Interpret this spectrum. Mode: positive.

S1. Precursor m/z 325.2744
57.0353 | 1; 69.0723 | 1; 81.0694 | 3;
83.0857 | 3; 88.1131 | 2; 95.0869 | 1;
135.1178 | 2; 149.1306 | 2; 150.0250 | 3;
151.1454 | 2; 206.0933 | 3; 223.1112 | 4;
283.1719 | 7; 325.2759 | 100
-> Composition C20H37O3+; not identified further. May be an in-source fragment. RT = 7.7 min

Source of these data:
Organism: Homo sapiens
Study design: Lipidomics of HuH-7_Lok liver cell lines with stable overexpression or shRNA knockdown of NAFLD-associated genes such as PNPLA3, GCKR, PPP1R3B and TM6SF2. All cells were loaded with oleate-BSA before collection. The design compares modified lines with vector or non-targeting controls.
Dose: 200 µM oleate for 24 h
Genotype: vector control
Strain: HuH-7_Lok
Treatment: BSA-oleate
Material: HuH-7_Lok liver cell line cells
Medium: delipidated serum DMEM
Project: Metabolomics Workbench ST000679 - GNPS - Functional genomics study on Non Alcoholic fatty liver disease (NAFLD) - part II
